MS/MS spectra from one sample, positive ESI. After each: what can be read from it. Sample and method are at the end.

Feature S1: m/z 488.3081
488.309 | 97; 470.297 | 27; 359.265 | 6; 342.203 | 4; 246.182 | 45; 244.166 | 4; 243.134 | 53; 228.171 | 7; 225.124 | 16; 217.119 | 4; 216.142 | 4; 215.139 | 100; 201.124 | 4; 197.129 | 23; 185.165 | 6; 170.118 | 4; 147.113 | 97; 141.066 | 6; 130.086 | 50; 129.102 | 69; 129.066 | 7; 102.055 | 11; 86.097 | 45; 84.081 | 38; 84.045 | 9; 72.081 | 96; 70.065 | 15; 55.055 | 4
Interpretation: C22H42N5O7+; most likely C22H41N5O7 as [M+H]+. No structure assigned. Class: Polypeptides. Elutes at 0.5 min.
Fragment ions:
- 55.055 C4H7+
- 70.065 C4H8N+
- 72.081 C4H10N+
- 84.045 C4H6NO+
- 84.081 C5H10N+
- 86.097 C5H12N+
- 102.055 C4H8NO2+
- 129.066 C5H9N2O2+
- 129.102 C6H13N2O+
- 130.086 C6H12NO2+
- 141.066 C6H9N2O2+
- 147.113 C6H15N2O2+
- 170.118 C9H16NO2+
- 185.165 C10H21N2O+
- 197.129 C10H17N2O2+
- 215.139 C10H19N2O3+
- 225.124 C11H17N2O3+
- 228.171 C11H22N3O2+
- 243.134 C11H19N2O4+
- 246.182 C11H24N3O3+
- 342.203 C16H28N3O5+
- 359.265 C17H35N4O4+
- 470.297 C22H40N5O6+ (loss of H2O)
- 488.309 C22H42N5O7+ (precursor)
Chance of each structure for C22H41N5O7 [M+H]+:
- CC(C)CC(NC(=O)C(N)CCC(=O)O)C(=O)NC(C(=O)NC(CCCCN)C(=O)O)C(C)C (in silico): 0.05
- CCC(C)C(NC(=O)C(N)CCC(=O)O)C(=O)NC(C(=O)NC(CCCCN)C(=O)O)C(C)C (in silico): 0.03
- CC(C)CC(N)C(=O)NC(CCC(=O)O)C(=O)NC(C(=O)NC(CCCCN)C(=O)O)C(C)C (in silico): 0.03
- not listed: 0.89

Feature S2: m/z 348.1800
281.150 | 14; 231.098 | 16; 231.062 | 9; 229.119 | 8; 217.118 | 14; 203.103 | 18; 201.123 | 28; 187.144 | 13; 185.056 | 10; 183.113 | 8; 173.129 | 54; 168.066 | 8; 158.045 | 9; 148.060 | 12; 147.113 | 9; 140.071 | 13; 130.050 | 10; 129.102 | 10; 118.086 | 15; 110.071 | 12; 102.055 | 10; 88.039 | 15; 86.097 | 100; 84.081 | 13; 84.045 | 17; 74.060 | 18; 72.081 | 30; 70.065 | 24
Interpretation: Small ions: 173.129 C8H17N2O2+, 168.066 C8H10NO3+, 158.045 C6H8NO4+, 147.113 C6H15N2O2+, 140.071 C7H10NO2+, 130.050 C5H8NO3+, 129.102 C6H13N2O+, 118.086 C5H12NO2+, 110.071 C5H8N3+, 102.055 C4H8NO2+, 88.039 C3H6NO2+, 86.097 C5H12N+, 84.081 C5H10N+, 84.045 C4H6NO+, 74.060 C3H8NO+, 72.081 C4H10N+, 70.065 C4H8N+. Possible markers: 86.097 (leucine or isoleucine immonium), 84.045 (glutamate or glutamine fragment), 70.065 (proline immonium). Elutes at 0.5 min.

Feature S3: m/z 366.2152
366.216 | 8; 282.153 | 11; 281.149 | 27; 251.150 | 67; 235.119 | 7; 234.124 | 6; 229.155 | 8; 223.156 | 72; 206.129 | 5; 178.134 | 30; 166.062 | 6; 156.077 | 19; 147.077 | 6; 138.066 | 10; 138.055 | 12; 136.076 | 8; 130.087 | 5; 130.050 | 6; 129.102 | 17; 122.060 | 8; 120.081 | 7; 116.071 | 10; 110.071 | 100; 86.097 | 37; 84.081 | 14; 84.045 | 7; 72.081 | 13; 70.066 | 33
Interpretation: [M+H]+ of C17H27N5O4; a weak lead is CC(C)CC(N)C(=O)NC(Cc1cnc[nH]1)C(=O)N1CCCC1C(=O)O or something close to it. Elutes at 0.5 min.
Fragment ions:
- 70.066 C4H8N+
- 72.081 C4H10N+
- 84.045 C4H6NO+
- 84.081 C5H10N+
- 86.097 C5H12N+
- 110.071 C5H8N3+
- 116.071 C5H10NO2+
- 120.081 C8H10N+
- 122.060 C7H8NO+
- 129.102 C6H13N2O+
- 130.050 C5H8NO3+
- 130.087 C6H12NO2+
- 136.076 C8H10NO+
- 138.055 C7H8NO2+
- 138.066 C6H8N3O+
- 147.077 C5H11N2O3+
- 156.077 C6H10N3O2+
- 166.062 C7H8N3O2+
- 178.134 C10H16N3+
- 206.129 C11H16N3O+
- 223.156 C11H19N4O+
- 229.155 C11H21N2O3+
- 234.124 C12H16N3O2+
- 235.119 C11H15N4O2+
- 251.150 C12H19N4O2+
- 281.149 C14H21N2O4+ (loss of C3H7N3)
- 366.216 C17H28N5O4+ (precursor)
Chance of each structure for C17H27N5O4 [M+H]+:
- CC(C)CC(N)C(=O)NC(Cc1cnc[nH]1)C(=O)N1CCCC1C(=O)O: 0.04
- CC(C)CC(NC(=O)C(N)Cc1cnc[nH]1)C(=O)N1CCCC1C(=O)O: 0.04
- CCC(C)C(NC(=O)C(N)Cc1cnc[nH]1)C(=O)N1CCCC1C(=O)O: 0.04
- not listed: 0.88

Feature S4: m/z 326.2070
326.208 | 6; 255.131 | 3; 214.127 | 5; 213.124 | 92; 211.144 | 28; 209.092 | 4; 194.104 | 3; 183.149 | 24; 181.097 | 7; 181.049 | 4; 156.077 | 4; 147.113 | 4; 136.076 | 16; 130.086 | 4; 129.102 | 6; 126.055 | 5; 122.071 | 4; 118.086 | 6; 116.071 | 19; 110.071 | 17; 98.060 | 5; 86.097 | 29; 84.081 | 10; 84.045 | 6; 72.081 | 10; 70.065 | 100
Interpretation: [M+H]+ of C16H27N3O4; a weak lead is Ile-Pro-Pro, CCC(C)C(N)C(=O)N1CCCC1C(=O)N1CCCC1C(=O)O or something close to it. Elutes at 0.5 min.
Fragment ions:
- 70.065 C4H8N+
- 72.081 C4H10N+
- 84.045 C4H6NO+
- 84.081 C5H10N+
- 86.097 C5H12N+
- 98.060 C5H8NO+
- 110.071 C5H8N3+
- 116.071 C5H10NO2+
- 118.086 C5H12NO2+
- 126.055 C6H8NO2+
- 129.102 C6H13N2O+
- 136.076 C8H10NO+
- 156.077 C6H10N3O2+
- 181.097 C9H13N2O2+
- 183.149 C10H19N2O+
- 209.092 C10H13N2O3+
- 211.144 C11H19N2O2+
- 213.124 C10H17N2O3+
- 326.208 C16H28N3O4+ (precursor)
Chance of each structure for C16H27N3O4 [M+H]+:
- Ile-Pro-Pro, CCC(C)C(N)C(=O)N1CCCC1C(=O)N1CCCC1C(=O)O: 0.55
- Leu-Pro-Pro, CC(C)CC(N)C(=O)N1CCCC1C(=O)N1CCCC1C(=O)O: 0.13
- not listed: 0.32

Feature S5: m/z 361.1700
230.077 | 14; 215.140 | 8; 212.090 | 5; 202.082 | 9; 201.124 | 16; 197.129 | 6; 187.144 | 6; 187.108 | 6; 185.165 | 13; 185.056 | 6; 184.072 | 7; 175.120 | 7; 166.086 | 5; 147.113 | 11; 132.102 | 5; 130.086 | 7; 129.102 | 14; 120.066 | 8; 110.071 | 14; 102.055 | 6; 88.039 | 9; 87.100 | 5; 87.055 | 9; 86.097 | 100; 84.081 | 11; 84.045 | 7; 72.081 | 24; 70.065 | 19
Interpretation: C14H25N4O7+; most likely C14H24N4O7 as [M+H]+. No structure assigned. This scan alone may not settle the call. Elutes at 0.5 min.
Fragment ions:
- 70.065 C4H8N+
- 72.081 C4H10N+
- 84.045 C4H6NO+
- 84.081 C5H10N+
- 86.097 C5H12N+
- 87.055 C3H7N2O+
- 88.039 C3H6NO2+
- 102.055 C4H8NO2+
- 110.071 C5H8N3+
- 120.066 C4H10NO3+
- 129.102 C6H13N2O+
- 130.086 C6H12NO2+
- 132.102 C6H14NO2+
- 147.113 C6H15N2O2+
- 166.086 C9H12NO2+
- 175.120 C6H15N4O2+
- 184.072 C7H10N3O3+
- 185.056 C7H9N2O4+
- 185.165 C10H21N2O+
- 187.108 C8H15N2O3+
- 187.144 C9H19N2O2+
- 197.129 C10H17N2O2+
- 201.124 C9H17N2O3+
- 202.082 C7H12N3O4+
- 215.140 C10H19N2O3+
- 230.077 C8H12N3O5+

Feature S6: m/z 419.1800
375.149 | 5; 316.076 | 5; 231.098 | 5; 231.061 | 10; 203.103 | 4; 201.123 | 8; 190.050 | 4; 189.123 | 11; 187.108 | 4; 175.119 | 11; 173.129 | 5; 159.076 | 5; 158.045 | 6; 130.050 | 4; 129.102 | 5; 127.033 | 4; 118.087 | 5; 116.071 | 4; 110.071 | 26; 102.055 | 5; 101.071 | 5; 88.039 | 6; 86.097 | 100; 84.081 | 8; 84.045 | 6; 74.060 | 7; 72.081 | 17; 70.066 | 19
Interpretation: Small ions: 173.129 C8H17N2O2+, 110.071 C5H8N3+, 102.055 C4H8NO2+, 88.039 C3H6NO2+, 86.097 C5H12N+, 84.081 C5H10N+, 84.045 C4H6NO+, 74.060 C3H8NO+, 72.081 C4H10N+, 70.066 C4H8N+. Possible markers: 110.071 (histidine immonium), 86.097 (leucine or isoleucine immonium), 70.066 (proline immonium). Tentative formulas, best first: C15H28N6O6P+ (score 0.28, explains 93%). Elutes at 0.5 min.

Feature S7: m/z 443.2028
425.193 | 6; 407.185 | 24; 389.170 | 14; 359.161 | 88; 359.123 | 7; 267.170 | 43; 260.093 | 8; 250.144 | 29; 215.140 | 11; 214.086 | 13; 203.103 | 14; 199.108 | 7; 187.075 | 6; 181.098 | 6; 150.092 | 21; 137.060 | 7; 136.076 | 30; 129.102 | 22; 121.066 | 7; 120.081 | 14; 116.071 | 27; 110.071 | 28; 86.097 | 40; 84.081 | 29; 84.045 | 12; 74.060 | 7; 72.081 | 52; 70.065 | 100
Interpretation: C20H31N2O9+; most likely C20H30N2O9 as [M+H]+. No structure assigned. This scan alone may not settle the call. Elutes at 0.5 min.
Fragment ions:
- 70.065 C4H8N+
- 72.081 C4H10N+
- 74.060 C3H8NO+
- 84.045 C4H6NO+
- 84.081 C5H10N+
- 86.097 C5H12N+
- 116.071 C5H10NO2+
- 120.081 C8H10N+
- 121.066 C8H9O+
- 129.102 C6H13N2O+
- 136.076 C8H10NO+
- 137.060 C8H9O2+
- 150.092 C9H12NO+
- 181.098 C9H13N2O2+
- 187.075 C12H11O2+
- 199.108 C9H15N2O3+
- 203.103 C8H15N2O4+
- 214.086 C13H12NO2+
- 215.140 C10H19N2O3+
- 250.144 C14H20NO3+
- 267.170 C14H23N2O3+
- 359.123 C18H19N2O6+ (loss of C2H12O3)
- 359.161 C19H23N2O5+ (loss of CH8O4)
- 389.170 C20H25N2O6+ (loss of 3 H2O)
- 425.193 C20H29N2O8+ (loss of H2O)

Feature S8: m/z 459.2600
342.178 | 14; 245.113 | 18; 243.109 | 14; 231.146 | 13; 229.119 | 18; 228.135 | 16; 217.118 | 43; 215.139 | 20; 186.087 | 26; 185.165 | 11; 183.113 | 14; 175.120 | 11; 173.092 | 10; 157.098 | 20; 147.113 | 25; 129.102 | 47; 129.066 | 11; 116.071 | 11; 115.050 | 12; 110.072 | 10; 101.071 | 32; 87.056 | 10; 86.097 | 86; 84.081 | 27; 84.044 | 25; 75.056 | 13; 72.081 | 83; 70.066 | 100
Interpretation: Tentative composition C24H35N4O5+. This spectrum alone may not be enough to confirm it. Elutes at 0.5 min.
Fragment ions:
- 70.066 C4H8N+
- 72.081 C4H10N+
- 75.056 C2H7N2O+
- 84.044 C4H6NO+
- 84.081 C5H10N+
- 86.097 C5H12N+
- 87.056 C3H7N2O+
- 101.071 C4H9N2O+
- 110.072 C5H8N3+
- 115.050 C4H7N2O2+
- 116.071 C5H10NO2+
- 129.066 C5H9N2O2+
- 129.102 C6H13N2O+
- 147.113 C6H15N2O2+
- 157.098 C7H13N2O2+
- 173.092 C7H13N2O3+
- 175.120 C6H15N4O2+
- 183.113 C9H15N2O2+
- 185.165 C10H21N2O+
- 186.087 C7H12N3O3+
- 215.139 C10H19N2O3+
- 217.118 C9H17N2O4+
- 228.135 C10H18N3O3+
- 229.119 C10H17N2O4+
- 231.146 C9H19N4O3+
- 243.109 C9H15N4O4+
- 245.113 C10H17N2O5+
Chance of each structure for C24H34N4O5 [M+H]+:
- CC(C)C(N)C(=O)N1CCCC1C(=O)N1CCCC1C(=O)NC(Cc1ccccc1)C(=O)O (in silico): 0.16
- not listed: 0.84

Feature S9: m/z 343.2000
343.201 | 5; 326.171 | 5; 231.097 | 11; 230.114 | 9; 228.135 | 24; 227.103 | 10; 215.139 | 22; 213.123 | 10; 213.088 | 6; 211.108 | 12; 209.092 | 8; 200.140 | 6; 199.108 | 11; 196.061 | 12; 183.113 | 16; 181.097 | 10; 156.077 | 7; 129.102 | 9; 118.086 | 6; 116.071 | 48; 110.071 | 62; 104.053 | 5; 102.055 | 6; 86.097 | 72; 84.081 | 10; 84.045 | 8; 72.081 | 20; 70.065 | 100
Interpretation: Small ions: 129.102 C6H13N2O+, 118.086 C5H12NO2+, 116.071 C5H10NO2+, 110.071 C5H8N3+, 102.055 C4H8NO2+, 86.097 C5H12N+, 84.081 C5H10N+, 84.045 C4H6NO+, 72.081 C4H10N+, 70.065 C4H8N+. Possible markers: 110.071 (histidine immonium), 86.097 (leucine or isoleucine immonium), 70.065 (proline immonium). Elutes at 0.5 min.

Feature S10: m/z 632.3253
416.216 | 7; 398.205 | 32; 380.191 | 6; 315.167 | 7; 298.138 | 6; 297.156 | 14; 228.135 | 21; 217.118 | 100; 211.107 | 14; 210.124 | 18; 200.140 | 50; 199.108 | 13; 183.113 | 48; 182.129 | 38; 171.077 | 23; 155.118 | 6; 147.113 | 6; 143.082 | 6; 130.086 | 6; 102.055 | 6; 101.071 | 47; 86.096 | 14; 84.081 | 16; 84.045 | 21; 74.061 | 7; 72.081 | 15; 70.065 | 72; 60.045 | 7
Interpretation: C26H46N7O11+; most likely C26H45N7O11 as [M+H]+. No structure assigned. Elutes at 0.6 min.
Fragment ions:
- 60.045 C2H6NO+
- 70.065 C4H8N+
- 72.081 C4H10N+
- 74.061 C3H8NO+
- 84.045 C4H6NO+
- 84.081 C5H10N+
- 86.096 C5H12N+
- 101.071 C4H9N2O+
- 102.055 C4H8NO2+
- 130.086 C6H12NO2+
- 143.082 C6H11N2O2+
- 147.113 C6H15N2O2+
- 155.118 C8H15N2O+
- 171.077 C7H11N2O3+
- 182.129 C9H16N3O+
- 183.113 C9H15N2O2+
- 199.108 C9H15N2O3+
- 200.140 C9H18N3O2+
- 210.124 C10H16N3O2+
- 211.107 C10H15N2O3+
- 217.118 C9H17N2O4+
- 228.135 C10H18N3O3+
- 297.156 C13H21N4O4+
- 315.167 C13H23N4O5+
- 380.191 C16H30NO9+
- 416.216 C17H30N5O7+
Chance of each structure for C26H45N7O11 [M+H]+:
- CC(C)C(NC(=O)C(N)CCC(N)=O)C(=O)NC(CO)C(=O)NC(C(=O)N1CCCC1C(=O)NC(C(=O)O)C(C)O)C(C)O (in silico): 0.15
- not listed: 0.85

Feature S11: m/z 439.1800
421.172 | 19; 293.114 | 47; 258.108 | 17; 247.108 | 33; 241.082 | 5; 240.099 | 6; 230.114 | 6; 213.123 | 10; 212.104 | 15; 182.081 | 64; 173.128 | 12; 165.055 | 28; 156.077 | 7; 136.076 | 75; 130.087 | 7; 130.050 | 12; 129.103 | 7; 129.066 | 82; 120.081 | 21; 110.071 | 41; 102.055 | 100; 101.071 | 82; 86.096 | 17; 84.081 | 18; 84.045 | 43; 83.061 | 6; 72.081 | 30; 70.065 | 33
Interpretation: [M+H]+ of C19H26N4O8; a weak lead is Glu-Gln-Tyr, NC(=O)CCC(NC(=O)C(N)CCC(=O)O)C(=O)NC(Cc1ccc(O)cc1)C(=O)O or something close to it. Elutes at 0.6 min.
Fragment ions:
- 70.065 C4H8N+
- 72.081 C4H10N+
- 83.061 C4H7N2+
- 84.045 C4H6NO+
- 84.081 C5H10N+
- 86.096 C5H12N+
- 101.071 C4H9N2O+
- 102.055 C4H8NO2+
- 110.071 C5H8N3+
- 120.081 C8H10N+
- 129.066 C5H9N2O2+
- 129.103 C6H13N2O+
- 130.050 C5H8NO3+
- 130.087 C6H12NO2+
- 136.076 C8H10NO+
- 156.077 C6H10N3O2+
- 165.055 C9H9O3+
- 173.128 C8H17N2O2+
- 182.081 C9H12NO3+
- 212.104 C9H14N3O3+
- 230.114 C9H16N3O4+
- 240.099 C10H14N3O4+
- 241.082 C10H13N2O5+
- 247.108 C13H15N2O3+
- 258.108 C10H16N3O5+
- 293.114 C14H17N2O5+
- 421.172 C19H25N4O7+ (loss of H2O)

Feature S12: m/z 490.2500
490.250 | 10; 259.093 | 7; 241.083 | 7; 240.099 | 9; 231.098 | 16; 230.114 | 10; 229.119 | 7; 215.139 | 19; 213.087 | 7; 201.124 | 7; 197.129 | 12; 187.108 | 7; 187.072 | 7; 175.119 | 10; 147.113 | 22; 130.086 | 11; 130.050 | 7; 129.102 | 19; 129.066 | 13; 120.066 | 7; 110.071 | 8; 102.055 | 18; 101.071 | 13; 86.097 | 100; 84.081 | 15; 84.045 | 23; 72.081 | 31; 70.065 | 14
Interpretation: Tentative composition C20H36N5O9+. This scan alone may not settle the call. Elutes at 0.6 min.
Fragment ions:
- 70.065 C4H8N+
- 72.081 C4H10N+
- 84.045 C4H6NO+
- 84.081 C5H10N+
- 86.097 C5H12N+
- 101.071 C4H9N2O+
- 102.055 C4H8NO2+
- 110.071 C5H8N3+
- 120.066 C4H10NO3+
- 129.066 C5H9N2O2+
- 129.102 C6H13N2O+
- 130.050 C5H8NO3+
- 130.086 C6H12NO2+
- 147.113 C6H15N2O2+
- 175.119 C6H15N4O2+
- 187.072 C7H11N2O4+
- 187.108 C8H15N2O3+
- 197.129 C10H17N2O2+
- 201.124 C9H17N2O3+
- 213.087 C9H13N2O4+
- 215.139 C10H19N2O3+
- 229.119 C10H17N2O4+
- 230.114 C9H16N3O4+
- 231.098 C9H15N2O5+
- 240.099 C10H14N3O4+
- 241.083 C10H13N2O5+
- 259.093 C10H15N2O6+
- 490.250 C20H36N5O9+ (precursor)

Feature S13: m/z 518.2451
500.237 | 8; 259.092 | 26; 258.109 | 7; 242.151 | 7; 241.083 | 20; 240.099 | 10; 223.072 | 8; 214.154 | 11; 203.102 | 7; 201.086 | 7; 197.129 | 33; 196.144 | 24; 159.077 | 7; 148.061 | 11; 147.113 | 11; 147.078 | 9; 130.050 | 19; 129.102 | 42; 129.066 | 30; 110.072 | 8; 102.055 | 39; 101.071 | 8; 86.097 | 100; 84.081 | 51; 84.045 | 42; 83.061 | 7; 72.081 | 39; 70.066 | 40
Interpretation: Tentative composition C21H36N5O10+. Elutes at 0.6 min.
Fragment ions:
- 70.066 C4H8N+
- 72.081 C4H10N+
- 83.061 C4H7N2+
- 84.045 C4H6NO+
- 84.081 C5H10N+
- 86.097 C5H12N+
- 101.071 C4H9N2O+
- 102.055 C4H8NO2+
- 110.072 C5H8N3+
- 129.066 C5H9N2O2+
- 129.102 C6H13N2O+
- 130.050 C5H8NO3+
- 147.078 C5H11N2O3+
- 147.113 C6H15N2O2+
- 148.061 C5H10NO4+
- 159.077 C6H11N2O3+
- 196.144 C10H18N3O+
- 197.129 C10H17N2O2+
- 201.086 C8H13N2O4+
- 214.154 C10H20N3O2+
- 223.072 C10H11N2O4+
- 240.099 C10H14N3O4+
- 241.083 C10H13N2O5+
- 242.151 C11H20N3O3+
- 258.109 C10H16N3O5+
- 259.092 C10H15N2O6+
- 500.237 C21H34N5O9+ (loss of H2O)

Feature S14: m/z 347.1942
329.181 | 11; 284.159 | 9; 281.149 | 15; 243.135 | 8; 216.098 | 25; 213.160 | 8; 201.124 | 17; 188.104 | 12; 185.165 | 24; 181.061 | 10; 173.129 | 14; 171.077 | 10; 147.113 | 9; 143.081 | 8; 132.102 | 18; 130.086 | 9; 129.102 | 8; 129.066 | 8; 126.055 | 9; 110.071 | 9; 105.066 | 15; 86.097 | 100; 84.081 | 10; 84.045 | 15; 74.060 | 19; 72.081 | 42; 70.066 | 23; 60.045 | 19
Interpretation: [M+H]+ of C14H26N4O6; a weak lead is Ser-Gln-Ile, CCC(C)C(NC(=O)C(CCC(N)=O)NC(=O)C(N)CO)C(=O)O or something close to it. Elutes at 0.6 min.
Fragment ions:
- 60.045 C2H6NO+
- 70.066 C4H8N+
- 72.081 C4H10N+
- 74.060 C3H8NO+
- 84.045 C4H6NO+
- 84.081 C5H10N+
- 86.097 C5H12N+
- 105.066 C3H9N2O2+
- 110.071 C5H8N3+
- 126.055 C6H8NO2+
- 129.066 C5H9N2O2+
- 129.102 C6H13N2O+
- 130.086 C6H12NO2+
- 132.102 C6H14NO2+
- 143.081 C6H11N2O2+
- 147.113 C6H15N2O2+
- 171.077 C7H11N2O3+
- 173.129 C8H17N2O2+
- 181.061 C8H9N2O3+
- 185.165 C10H21N2O+
- 188.104 C7H14N3O3+
- 201.124 C9H17N2O3+
- 213.160 C11H21N2O2+
- 216.098 C8H14N3O4+
- 243.135 C11H19N2O4+
- 329.181 C14H25N4O5+ (loss of H2O)
Chance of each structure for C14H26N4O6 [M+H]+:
- Ser-Gln-Ile, CCC(C)C(NC(=O)C(CCC(N)=O)NC(=O)C(N)CO)C(=O)O: 0.12
- Gln-Ser-Ile, CCC(C)C(NC(=O)C(CO)NC(=O)C(N)CCC(N)=O)C(=O)O: 0.05
- Ser-Gln-Leu, CC(C)CC(NC(=O)C(CCC(N)=O)NC(=O)C(N)CO)C(=O)O: 0.04
- Gln-Ser-Leu, CC(C)CC(NC(=O)C(CO)NC(=O)C(N)CCC(N)=O)C(=O)O: 0.03
- not listed: 0.76

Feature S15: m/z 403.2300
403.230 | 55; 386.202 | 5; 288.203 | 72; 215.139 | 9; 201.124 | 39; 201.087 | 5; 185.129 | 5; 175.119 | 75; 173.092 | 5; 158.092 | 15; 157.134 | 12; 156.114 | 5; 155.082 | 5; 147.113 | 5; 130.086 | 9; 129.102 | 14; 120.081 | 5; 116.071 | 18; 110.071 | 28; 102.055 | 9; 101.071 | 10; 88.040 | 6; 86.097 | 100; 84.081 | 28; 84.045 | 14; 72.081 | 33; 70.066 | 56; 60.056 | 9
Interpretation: C16H31N6O6+; most likely C16H30N6O6 as [M+H]+. No structure assigned. Elutes at 0.6 min.
Fragment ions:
- 70.066 C4H8N+
- 72.081 C4H10N+
- 84.045 C4H6NO+
- 84.081 C5H10N+
- 86.097 C5H12N+
- 88.040 C3H6NO2+
- 101.071 C4H9N2O+
- 102.055 C4H8NO2+
- 110.071 C5H8N3+
- 116.071 C5H10NO2+
- 120.081 C8H10N+
- 129.102 C6H13N2O+
- 130.086 C6H12NO2+
- 147.113 C6H15N2O2+
- 155.082 C7H11N2O2+
- 156.114 C7H14N3O+
- 157.134 C8H17N2O+
- 158.092 C6H12N3O2+
- 173.092 C7H13N2O3+
- 175.119 C6H15N4O2+
- 185.129 C9H17N2O2+
- 201.087 C8H13N2O4+
- 201.124 C9H17N2O3+
- 215.139 C10H19N2O3+
- 288.203 C12H26N5O3+
- 403.230 C16H31N6O6+ (precursor)
Chance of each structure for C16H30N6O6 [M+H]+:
- aspartylleucylarginine, CC(C)CC(NC(=O)C(N)CC(=O)O)C(=O)NC(CCCN=C(N)N)C(=O)O: 0.30
- Asp-Ile-Arg, CCC(C)C(NC(=O)C(N)CC(=O)O)C(=O)NC(CCCN=C(N)N)C(=O)O: 0.25
- not listed: 0.45

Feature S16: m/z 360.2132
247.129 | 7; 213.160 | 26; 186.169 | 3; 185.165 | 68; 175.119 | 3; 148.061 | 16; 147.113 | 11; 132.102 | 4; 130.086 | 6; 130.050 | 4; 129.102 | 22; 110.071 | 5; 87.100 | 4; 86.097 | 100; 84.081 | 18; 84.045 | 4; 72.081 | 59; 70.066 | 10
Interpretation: [M+H]+ of C16H29N3O6; a weak lead is Leu-Val-Glu, CC(C)CC(N)C(=O)NC(C(=O)NC(CCC(=O)O)C(=O)O)C(C)C or something close to it. Elutes at 0.6 min.
Fragment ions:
- 70.066 C4H8N+
- 72.081 C4H10N+
- 84.081 C5H10N+
- 86.097 C5H12N+
- 110.071 C5H8N3+
- 129.102 C6H13N2O+
- 130.086 C6H12NO2+
- 147.113 C6H15N2O2+
- 148.061 C5H10NO4+
- 185.165 C10H21N2O+
- 213.160 C11H21N2O2+
- 247.129 C10H19N2O5+
Chance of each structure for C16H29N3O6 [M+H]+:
- Val-Ile-Glu, CCC(C)C(NC(=O)C(N)C(C)C)C(=O)NC(CCC(=O)O)C(=O)O: 0.06
- Leu-Val-Glu, CC(C)CC(N)C(=O)NC(C(=O)NC(CCC(=O)O)C(=O)O)C(C)C: 0.04
- Ile-Val-Glu, CCC(C)C(N)C(=O)NC(C(=O)NC(CCC(=O)O)C(=O)O)C(C)C: 0.04
- not listed: 0.86

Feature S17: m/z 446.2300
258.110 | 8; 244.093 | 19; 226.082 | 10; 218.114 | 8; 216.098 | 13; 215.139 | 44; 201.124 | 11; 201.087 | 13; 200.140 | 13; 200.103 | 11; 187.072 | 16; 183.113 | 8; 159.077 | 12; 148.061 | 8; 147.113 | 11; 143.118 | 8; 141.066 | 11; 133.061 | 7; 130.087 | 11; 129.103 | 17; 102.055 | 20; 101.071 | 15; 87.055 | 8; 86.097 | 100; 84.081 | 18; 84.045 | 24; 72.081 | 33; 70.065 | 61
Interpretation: Small ions: 159.077 C6H11N2O3+, 148.061 C5H10NO4+, 147.113 C6H15N2O2+, 143.118 C7H15N2O+, 141.066 C6H9N2O2+, 130.087 C6H12NO2+, 129.103 C6H13N2O+, 102.055 C4H8NO2+, 101.071 C4H9N2O+, 87.055 C3H7N2O+, 86.097 C5H12N+, 84.081 C5H10N+, 84.045 C4H6NO+, 72.081 C4H10N+, 70.065 C4H8N+. Possible markers: 86.097 (leucine or isoleucine immonium), 84.081 (lysine or pipecolate immonium), 84.045 (glutamate or glutamine fragment). Elutes at 0.6 min.

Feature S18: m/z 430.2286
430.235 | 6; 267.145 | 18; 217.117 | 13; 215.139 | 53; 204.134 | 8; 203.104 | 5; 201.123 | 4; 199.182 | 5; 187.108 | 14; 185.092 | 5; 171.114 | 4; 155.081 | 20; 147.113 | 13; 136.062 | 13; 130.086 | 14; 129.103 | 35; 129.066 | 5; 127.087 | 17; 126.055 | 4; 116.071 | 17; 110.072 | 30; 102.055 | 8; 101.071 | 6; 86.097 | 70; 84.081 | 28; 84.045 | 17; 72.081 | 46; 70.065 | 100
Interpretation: Tentative composition C18H32N5O7+. Elutes at 0.6 min.
Fragment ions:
- 70.065 C4H8N+
- 72.081 C4H10N+
- 84.045 C4H6NO+
- 84.081 C5H10N+
- 86.097 C5H12N+
- 101.071 C4H9N2O+
- 102.055 C4H8NO2+
- 110.072 C5H8N3+
- 116.071 C5H10NO2+
- 126.055 C6H8NO2+
- 127.087 C6H11N2O+
- 129.066 C5H9N2O2+
- 129.103 C6H13N2O+
- 130.086 C6H12NO2+
- 136.062 C5H6N5+
- 147.113 C6H15N2O2+
- 155.081 C7H11N2O2+
- 171.114 C8H15N2O2+
- 185.092 C8H13N2O3+
- 187.108 C8H15N2O3+
- 201.123 C9H17N2O3+
- 204.134 C8H18N3O3+
- 215.139 C10H19N2O3+
- 430.235 C18H32N5O7+ (precursor)

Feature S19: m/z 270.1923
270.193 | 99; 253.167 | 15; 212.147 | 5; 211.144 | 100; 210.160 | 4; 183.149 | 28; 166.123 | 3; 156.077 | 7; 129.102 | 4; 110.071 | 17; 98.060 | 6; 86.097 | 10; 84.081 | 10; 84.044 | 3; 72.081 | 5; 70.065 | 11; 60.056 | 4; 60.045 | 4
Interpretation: [M+H]+ of C12H23N5O2; a weak lead is cyclo(L-Leu-Arg), CC(C)CC1NC(=O)C(CCCNC(=N)N)NC1=O or something close to it. Elutes at 0.6 min.
Fragment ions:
- 60.045 C2H6NO+
- 70.065 C4H8N+
- 72.081 C4H10N+
- 84.081 C5H10N+
- 86.097 C5H12N+
- 98.060 C5H8NO+
- 110.071 C5H8N3+
- 156.077 C6H10N3O2+
- 183.149 C10H19N2O+ (loss of C2H5N3O)
- 211.144 C11H19N2O2+ (loss of CH5N3)
- 253.167 C12H21N4O2+ (loss of NH3)
- 270.193 C12H24N5O2+ (precursor)
Chance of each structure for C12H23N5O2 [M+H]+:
- cyclo(L-Leu-Arg), CC(C)CC1NC(=O)C(CCCNC(=N)N)NC1=O: 0.44
- CCC(C)C1NC(=O)C(CCCNC(=N)N)NC1=O (in silico): 0.07
- not listed: 0.49

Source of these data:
Species: Mus musculus
Instrument: Q Exactive
Sample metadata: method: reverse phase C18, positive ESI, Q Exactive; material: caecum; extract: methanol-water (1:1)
Study: ABX 3D Mouse Plates 1-16
